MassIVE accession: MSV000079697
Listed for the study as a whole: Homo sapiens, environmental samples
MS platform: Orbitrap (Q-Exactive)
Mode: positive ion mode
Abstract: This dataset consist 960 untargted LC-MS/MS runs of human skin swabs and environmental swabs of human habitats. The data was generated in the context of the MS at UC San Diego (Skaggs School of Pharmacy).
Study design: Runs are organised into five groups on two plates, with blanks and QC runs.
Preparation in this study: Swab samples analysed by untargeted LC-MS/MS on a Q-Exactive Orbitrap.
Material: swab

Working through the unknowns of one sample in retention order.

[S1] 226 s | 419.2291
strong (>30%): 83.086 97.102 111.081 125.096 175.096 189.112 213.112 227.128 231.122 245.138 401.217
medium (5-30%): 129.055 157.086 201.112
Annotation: Best ion formula, uncertain: C20H35O9+. Another ion of the same compound would help confirm this. Estimated probability 0.50.
Peaks:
- 401.217 C20H33O8+ (H2O lost)
- 245.138 C12H21O5+ (C8H14O4 lost)
- 231.122 C11H19O5+ (C9H16O4 lost)
- 227.128 C12H19O4+ (C8H16O5 lost)
- 213.112 C11H17O4+
- 201.112 C10H17O4+
- 189.112 C9H17O4+
- 175.096 C8H15O4+
- 157.086 C8H13O3+
- 129.055 C6H9O3+
- 125.096 C8H13O+
- 111.081 C7H11O+
- 97.102 C7H13+
- 83.086 C6H11+

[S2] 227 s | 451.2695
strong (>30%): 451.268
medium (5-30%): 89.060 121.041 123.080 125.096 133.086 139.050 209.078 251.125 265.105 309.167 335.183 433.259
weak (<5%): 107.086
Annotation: Mass differences fit H2O to 433.259. By mass alone: 139.050 C6H7N2O2+, 133.086 C6H13O3+, 125.096 C8H13O+, 123.080 C8H11O+, 107.086 C8H11+, 89.060 C4H9O2+.

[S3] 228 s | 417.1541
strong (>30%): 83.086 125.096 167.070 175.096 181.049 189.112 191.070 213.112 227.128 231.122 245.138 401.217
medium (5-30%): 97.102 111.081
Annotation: Best ion formula, uncertain: C22H25O8+. Estimated probability 0.56.
Peaks:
- 231.122 C11H19O5+ (C11H6O3 lost)
- 227.128 C12H19O4+ (C10H6O4 lost)
- 213.112 C11H17O4+
- 191.070 C11H11O3+
- 189.112 C9H17O4+
- 181.049 C9H9O4+
- 175.096 C8H15O4+
- 167.070 C9H11O3+
- 125.096 C8H13O+
- 111.081 C7H11O+
- 97.102 C7H13+
- 83.086 C6H11+

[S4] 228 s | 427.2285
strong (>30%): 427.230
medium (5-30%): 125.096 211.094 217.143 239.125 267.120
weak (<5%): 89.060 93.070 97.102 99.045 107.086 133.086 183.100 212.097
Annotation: Best ion formula, uncertain: C20H36NaO8+.
Peaks:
- 427.230 C20H36NaO8+ (precursor)
- 267.120 C12H20NaO5+ (C8H16O3 lost)
- 239.125 C11H20NaO4+ (C9H16O4 lost)
- 217.143 C11H21O4+
- 211.094 C9H16NaO4+
- 183.100 C8H16NaO3+
- 133.086 C6H13O3+
- 125.096 C8H13O+
- 107.086 C8H11+
- 99.045 C5H7O2+
- 97.102 C7H13+
- 93.070 C7H9+
- 89.060 C4H9O2+

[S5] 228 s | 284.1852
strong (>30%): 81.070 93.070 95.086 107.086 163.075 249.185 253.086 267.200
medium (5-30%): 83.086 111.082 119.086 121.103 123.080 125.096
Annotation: Ion C15H26NO4+, likely [M+NH4]+ of C15H22O4; structure open. Estimated probability 0.77.
Peaks:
- 125.096 C8H13O+ (C7H13NO3 lost)
- 123.080 C8H11O+ (C7H15NO3 lost)
- 119.086 C9H11+ (C6H15NO4 lost)
- 107.086 C8H11+ (C7H15NO4 lost)
- 95.086 C7H11+ (C8H15NO4 lost)
- 93.070 C7H9+ (C8H17NO4 lost)
- 83.086 C6H11+
- 81.070 C6H9+

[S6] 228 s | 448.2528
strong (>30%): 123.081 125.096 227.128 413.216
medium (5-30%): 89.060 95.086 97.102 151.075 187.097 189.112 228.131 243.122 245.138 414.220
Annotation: Best ion formula, uncertain: C21H38NO9+.
Peaks:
- 413.216 C21H33O8+ (H2O + NH3 lost)
- 245.138 C12H21O5+
- 243.122 C12H19O5+
- 227.128 C12H19O4+
- 189.112 C9H17O4+
- 187.097 C9H15O4+
- 151.075 C9H11O2+
- 125.096 C8H13O+
- 123.081 C8H11O+
- 97.102 C7H13+
- 95.086 C7H11+
- 89.060 C4H9O2+

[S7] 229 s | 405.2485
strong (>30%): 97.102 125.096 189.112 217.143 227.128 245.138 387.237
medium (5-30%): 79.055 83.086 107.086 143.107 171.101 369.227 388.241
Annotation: Best ion formula, uncertain: C20H37O8+.
Peaks:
- 387.237 C20H35O7+ (H2O lost)
- 369.227 C20H33O6+ (2 H2O lost)
- 245.138 C12H21O5+ (C8H16O3 lost)
- 227.128 C12H19O4+ (C8H18O4 lost)
- 217.143 C11H21O4+ (C9H16O4 lost)
- 189.112 C9H17O4+
- 171.101 C9H15O3+
- 143.107 C8H15O2+
- 125.096 C8H13O+
- 107.086 C8H11+
- 97.102 C7H13+
- 83.086 C6H11+
- 79.055 C6H7+

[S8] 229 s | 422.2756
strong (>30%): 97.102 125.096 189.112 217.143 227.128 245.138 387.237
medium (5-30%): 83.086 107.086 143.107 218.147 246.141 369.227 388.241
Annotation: Best ion formula, uncertain: C20H40NO8+.
Peaks:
- 387.237 C20H35O7+ (H2O + NH3 lost)
- 369.227 C20H33O6+ (2 H2O + NH3 lost)
- 245.138 C12H21O5+ (C8H19NO3 lost)
- 227.128 C12H19O4+ (C8H21NO4 lost)
- 217.143 C11H21O4+
- 189.112 C9H17O4+
- 143.107 C8H15O2+
- 125.096 C8H13O+
- 107.086 C8H11+
- 97.102 C7H13+
- 83.086 C6H11+

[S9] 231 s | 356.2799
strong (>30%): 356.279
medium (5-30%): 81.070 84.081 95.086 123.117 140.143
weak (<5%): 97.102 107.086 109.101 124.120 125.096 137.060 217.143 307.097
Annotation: Ion C20H38NO4+, likely [M+H]+ of C20H37NO4; structure open. This scan alone may not settle the call. Estimated probability 0.87.
Possible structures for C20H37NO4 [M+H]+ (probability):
- COC(=O)CCCCCCCCC(=O)OC1CC(C)(C)NC(C)(C)C1 (in silico), p=16%
- other, p=84%
Peaks:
- 356.279 C20H38NO4+ (precursor)
- 217.143 C11H21O4+ (C9H17N lost)
- 140.143 C9H18N+
- 137.060 C8H9O2+
- 125.096 C8H13O+
- 123.117 C9H15+
- 109.101 C8H13+
- 107.086 C8H11+
- 97.102 C7H13+
- 95.086 C7H11+
- 84.081 C5H10N+
- 81.070 C6H9+

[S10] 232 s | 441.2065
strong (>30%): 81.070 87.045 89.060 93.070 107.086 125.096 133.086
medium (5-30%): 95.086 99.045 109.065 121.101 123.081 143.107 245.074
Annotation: By mass alone: 143.107 C8H15O2+, 133.086 C6H13O3+, 125.096 C8H13O+, 123.081 C8H11O+, 121.101 C9H13+, 109.065 C7H9O+, 107.086 C8H11+, 99.045 C5H7O2+, 95.086 C7H11+, 93.070 C7H9+, 89.060 C4H9O2+, 87.045 C4H7O2+, 81.070 C6H9+.

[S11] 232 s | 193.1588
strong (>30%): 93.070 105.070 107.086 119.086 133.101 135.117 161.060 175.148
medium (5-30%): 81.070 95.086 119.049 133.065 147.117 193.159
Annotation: Ion C13H21O+, likely [M+H]+ of C13H20O; structure open. Estimated probability 0.78.
Possible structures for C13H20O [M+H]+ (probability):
- Ionone, CC(=O)C=CC1C(C)=CCCC1(C)C, p=10%
- 1-(3-methyl-6-prop-1-en-2-ylcyclohex-2-en-1-yl)propan-2-one, C=C(C)C1CCC(C)=CC1CC(C)=O, p=5%
- pseudoionone, CC(=O)C=CC=C(C)CCC=C(C)C, p=4%
- other, p=81%
Peaks:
- 193.159 C13H21O+ (precursor)
- 175.148 C13H19+ (H2O lost)
- 147.117 C11H15+ (C2H6O lost)
- 135.117 C10H15+ (C3H6O lost)
- 133.101 C10H13+ (C3H8O lost)
- 119.086 C9H11+ (C4H10O lost)
- 107.086 C8H11+ (C5H10O lost)
- 105.070 C8H9+ (C5H12O lost)
- 95.086 C7H11+ (C6H10O lost)
- 93.070 C7H9+ (C6H12O lost)
- 81.070 C6H9+ (C7H12O lost)

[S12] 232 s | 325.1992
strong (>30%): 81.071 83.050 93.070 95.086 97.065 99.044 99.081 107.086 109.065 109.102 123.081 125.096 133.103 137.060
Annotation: By mass alone: 125.096 C8H13O+, 123.081 C8H11O+, 109.102 C8H13+, 109.065 C7H9O+, 107.086 C8H11+, 99.081 C6H11O+, 99.044 C5H7O2+, 97.065 C6H9O+, 95.086 C7H11+, 93.070 C7H9+, 83.050 C5H7O+, 81.071 C6H9+.

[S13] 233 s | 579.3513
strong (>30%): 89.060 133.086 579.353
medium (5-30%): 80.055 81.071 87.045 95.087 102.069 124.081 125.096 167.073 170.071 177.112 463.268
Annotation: Best ion formula, uncertain: C32H51O9+. This scan alone may not settle the call. Estimated probability 0.77.
Peaks:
- 579.353 C32H51O9+ (precursor)
- 125.096 C8H13O+
- 87.045 C4H7O2+

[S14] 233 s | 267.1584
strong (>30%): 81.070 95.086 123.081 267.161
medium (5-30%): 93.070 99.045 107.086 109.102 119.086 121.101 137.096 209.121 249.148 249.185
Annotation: Best ion formula, uncertain: C15H23O4+. Estimated probability 0.85.
Peaks:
- 267.161 C15H23O4+ (precursor)
- 249.148 C15H21O3+ (H2O lost)
- 137.096 C9H13O+ (C6H10O3 lost)
- 123.081 C8H11O+ (C7H12O3 lost)
- 121.101 C9H13+ (C6H10O4 lost)
- 119.086 C9H11+ (C6H12O4 lost)
- 109.102 C8H13+ (C7H10O4 lost)
- 107.086 C8H11+ (C7H12O4 lost)
- 99.045 C5H7O2+ (C10H16O2 lost)
- 95.086 C7H11+ (C8H12O4 lost)
- 93.070 C7H9+ (C8H14O4 lost)
- 81.070 C6H9+ (C9H14O4 lost)

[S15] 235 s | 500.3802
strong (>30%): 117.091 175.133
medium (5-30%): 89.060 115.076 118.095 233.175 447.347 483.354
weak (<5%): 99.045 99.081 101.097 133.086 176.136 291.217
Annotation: Likely PPG (8), CC(O)COC(C)COC(C)COC(C)COC(C)COC(C)COC(C)COC(C)CO (C24H50O9, [M+NH4]+). Class: Organooxygen compounds. Estimated probability 0.75.
Possible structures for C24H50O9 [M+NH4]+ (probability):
- PPG (8), CC(O)COC(C)COC(C)COC(C)COC(C)COC(C)COC(C)COC(C)CO, p=75%
- OCCCOCCCOCCCOCCCOCCCOCCCOCCCOCCCO, p=5%
- CC(O)COC(C)COC(C)COC(C)COCC(C)OCC(C)OCC(C)OCC(C)O, p=4%
- other, p=16%
Peaks:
- 483.354 C24H51O9+ (NH3 lost)
- 233.175 C12H25O4+
- 175.133 C9H19O3+
- 117.091 C6H13O2+
- 115.076 C6H11O2+
- 99.045 C5H7O2+
- 89.060 C4H9O2+ (piece *COC(C)CO)

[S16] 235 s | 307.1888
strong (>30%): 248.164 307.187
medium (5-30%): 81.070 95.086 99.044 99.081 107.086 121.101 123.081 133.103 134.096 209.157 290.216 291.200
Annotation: By mass alone: 134.096 C9H12N+, 123.081 C8H11O+, 121.101 C9H13+, 107.086 C8H11+, 99.081 C6H11O+, 99.044 C5H7O2+, 95.086 C7H11+, 81.070 C6H9+.

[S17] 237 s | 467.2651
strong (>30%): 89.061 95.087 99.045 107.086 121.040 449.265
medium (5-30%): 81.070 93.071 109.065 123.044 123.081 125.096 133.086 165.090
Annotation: By mass alone: 133.086 C6H13O3+, 125.096 C8H13O+, 123.081 C8H11O+, 109.065 C7H9O+, 107.086 C8H11+, 99.045 C5H7O2+, 93.071 C7H9+, 81.070 C6H9+.

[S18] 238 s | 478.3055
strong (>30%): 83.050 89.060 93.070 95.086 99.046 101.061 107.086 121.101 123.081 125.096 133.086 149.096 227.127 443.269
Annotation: Mass differences fit H2O + NH3 to 443.269. By mass alone: 149.096 C10H13O+, 133.086 C6H13O3+, 125.096 C8H13O+, 123.081 C8H11O+, 121.101 C9H13+, 107.086 C8H11+, 95.086 C7H11+, 93.070 C7H9+, 89.060 C4H9O2+, 83.050 C5H7O+.

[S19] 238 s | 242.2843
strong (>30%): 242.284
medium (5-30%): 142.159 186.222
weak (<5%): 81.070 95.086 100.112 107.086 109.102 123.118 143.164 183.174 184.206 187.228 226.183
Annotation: Likely Tetrabutylammonium, CCCC[N+](CCCC)(CCCC)CCCC (C16H36N, [M]+). Class: Organonitrogen compounds. Estimated probability 0.82.
Possible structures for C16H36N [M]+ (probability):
- Tetrabutylammonium, CCCC[N+](CCCC)(CCCC)CCCC, p=82%
- other, p=18%
Peaks:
- 242.284 C16H36N+ (precursor)
- 186.222 C12H28N+ (C4H8 lost)
- 184.206 C12H26N+ (C4H10 lost)
- 142.159 C9H20N+ (C7H16 lost)
- 100.112 C6H14N+ (C10H22 lost)

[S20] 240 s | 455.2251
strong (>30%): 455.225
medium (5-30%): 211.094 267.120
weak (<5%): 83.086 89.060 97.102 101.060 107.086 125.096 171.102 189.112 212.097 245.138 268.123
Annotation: Best ion formula, uncertain: C21H36NaO9+.
Peaks:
- 455.225 C21H36NaO9+ (precursor)
- 267.120 C12H20NaO5+ (C9H16O4 lost)
- 211.094 C9H16NaO4+
- 189.112 C9H17O4+
- 171.102 C9H15O3+
- 125.096 C8H13O+
- 107.086 C8H11+
- 97.102 C7H13+
- 83.086 C6H11+

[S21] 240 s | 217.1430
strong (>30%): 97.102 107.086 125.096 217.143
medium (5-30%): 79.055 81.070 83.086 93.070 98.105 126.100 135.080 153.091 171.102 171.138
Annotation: [M+H]+ of C11H20O4; best candidate, uncertain: azelaic acid monoethyl ester, CCOC(=O)CCCCCCCC(=O)O. Estimated probability 0.55.
Possible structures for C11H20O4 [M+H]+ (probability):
- azelaic acid monoethyl ester, CCOC(=O)CCCCCCCC(=O)O, p=55%
- Undecanedioic acid, O=C(O)CCCCCCCCCC(=O)O, p=3%
- other, p=42%
Peaks:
- 217.143 C11H21O4+ (precursor)
- 171.138 C10H19O2+ (CH2O2 lost)
- 171.102 C9H15O3+ (C2H6O lost)
- 153.091 C9H13O2+ (C2H8O2 lost)
- 135.080 C9H11O+ (C2H10O3 lost)
- 125.096 C8H13O+ (C3H8O3 lost)
- 107.086 C8H11+ (C3H10O4 lost)
- 97.102 C7H13+ (C4H8O4 lost)
- 93.070 C7H9+ (C4H12O4 lost)
- 83.086 C6H11+ (C5H10O4 lost)
- 81.070 C6H9+ (C5H12O4 lost)
- 79.055 C6H7+ (C5H14O4 lost)

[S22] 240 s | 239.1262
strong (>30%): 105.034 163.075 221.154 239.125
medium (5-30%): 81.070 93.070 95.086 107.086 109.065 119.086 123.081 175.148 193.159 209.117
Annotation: Ion C11H20NaO4+, likely [M+Na]+ of C11H20O4; structure open. Another ion of the same compound would help confirm this. Estimated probability 0.90.
Peaks:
- 239.125 C11H20NaO4+ (precursor)
- 123.081 C8H11O+ (C3H9NaO3 lost)
- 119.086 C9H11+ (C2H9NaO4 lost)
- 109.065 C7H9O+ (C4H11NaO3 lost)
- 107.086 C8H11+ (C3H9NaO4 lost)
- 105.034 C7H5O+ (C4H15NaO3 lost)
- 95.086 C7H11+ (C4H9NaO4 lost)
- 93.070 C7H9+ (C4H11NaO4 lost)
- 81.070 C6H9+ (C5H11NaO4 lost)

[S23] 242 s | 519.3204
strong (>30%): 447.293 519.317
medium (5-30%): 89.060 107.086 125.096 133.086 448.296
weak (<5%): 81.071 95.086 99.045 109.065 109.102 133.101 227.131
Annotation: By mass alone: 133.101 C10H13+, 133.086 C6H13O3+, 125.096 C8H13O+, 109.102 C8H13+, 109.065 C7H9O+, 107.086 C8H11+, 99.045 C5H7O2+, 95.086 C7H11+, 89.060 C4H9O2+, 81.071 C6H9+.

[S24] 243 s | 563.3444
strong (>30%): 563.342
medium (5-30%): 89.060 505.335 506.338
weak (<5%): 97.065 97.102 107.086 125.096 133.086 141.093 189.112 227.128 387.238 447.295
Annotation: By mass alone: 133.086 C6H13O3+, 125.096 C8H13O+, 107.086 C8H11+, 97.102 C7H13+, 97.065 C6H9O+, 89.060 C4H9O2+.

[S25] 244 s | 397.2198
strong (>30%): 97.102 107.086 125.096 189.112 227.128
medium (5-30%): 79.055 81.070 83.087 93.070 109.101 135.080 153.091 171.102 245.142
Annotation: By mass alone: 171.102 C9H15O3+, 135.080 C9H11O+, 125.096 C8H13O+, 109.101 C8H13+, 107.086 C8H11+, 97.102 C7H13+, 93.070 C7H9+, 81.070 C6H9+, 79.055 C6H7+. Candidate ion formulas, none certain: C19H34NaO7+, score 0.18.

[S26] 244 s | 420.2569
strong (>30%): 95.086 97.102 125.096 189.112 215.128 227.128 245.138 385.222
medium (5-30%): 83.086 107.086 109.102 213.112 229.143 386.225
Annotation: Best ion formula, uncertain: C20H38NO8+.
Peaks:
- 385.222 C20H33O7+ (H2O + NH3 lost)
- 245.138 C12H21O5+ (C8H17NO3 lost)
- 229.143 C12H21O4+ (C8H17NO4 lost)
- 227.128 C12H19O4+ (C8H19NO4 lost)
- 215.128 C11H19O4+
- 213.112 C11H17O4+
- 189.112 C9H17O4+
- 125.096 C8H13O+
- 109.102 C8H13+
- 107.086 C8H11+
- 97.102 C7H13+
- 95.086 C7H11+
- 83.086 C6H11+

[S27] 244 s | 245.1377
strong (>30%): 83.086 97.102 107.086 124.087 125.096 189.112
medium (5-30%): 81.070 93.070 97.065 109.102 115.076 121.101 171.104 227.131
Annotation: Mass differences fit C6H10O5 to 83.086. Candidate ion formulas, none certain: C12H21O5+, score 0.88. Top candidate: [M+H]+ of C12H20O5. Assuming C12H21O5+: assigned ions: 189.112 C9H17O4+, 125.096 C8H13O+, 121.101 C9H13+, 115.076 C6H11O2+, 109.102 C8H13+, 107.086 C8H11+, 97.102 C7H13+, 97.065 C6H9O+, 93.070 C7H9+, 83.086 C6H11+, 81.070 C6H9+. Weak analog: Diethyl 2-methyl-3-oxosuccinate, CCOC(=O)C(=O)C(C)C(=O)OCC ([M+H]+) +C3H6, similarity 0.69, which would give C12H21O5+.

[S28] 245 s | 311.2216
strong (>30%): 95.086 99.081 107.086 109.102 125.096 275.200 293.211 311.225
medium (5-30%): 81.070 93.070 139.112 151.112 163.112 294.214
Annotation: The ion is C18H31O4+. May be an in-source fragment. Estimated probability 1.00.
Peaks:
- 311.225 C18H31O4+ (precursor)
- 163.112 C11H15O+ (C7H16O3 lost)
- 151.112 C10H15O+ (C8H16O3 lost)
- 139.112 C9H15O+ (C9H16O3 lost)
- 125.096 C8H13O+ (C10H18O3 lost)
- 109.102 C8H13+
- 107.086 C8H11+
- 99.081 C6H11O+
- 95.086 C7H11+
- 93.070 C7H9+
- 81.070 C6H9+

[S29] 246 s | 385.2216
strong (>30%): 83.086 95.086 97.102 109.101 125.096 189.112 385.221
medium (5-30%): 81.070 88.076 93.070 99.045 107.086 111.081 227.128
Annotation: Best ion formula, uncertain: C20H33O7+. Another ion of the same compound would help confirm this. Estimated probability 0.82.
Peaks:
- 385.221 C20H33O7+ (precursor)
- 227.128 C12H19O4+ (C8H14O3 lost)
- 189.112 C9H17O4+ (C11H16O3 lost)
- 125.096 C8H13O+
- 111.081 C7H11O+
- 109.101 C8H13+
- 107.086 C8H11+
- 99.045 C5H7O2+
- 97.102 C7H13+
- 95.086 C7H11+
- 93.070 C7H9+
- 83.086 C6H11+
- 81.070 C6H9+
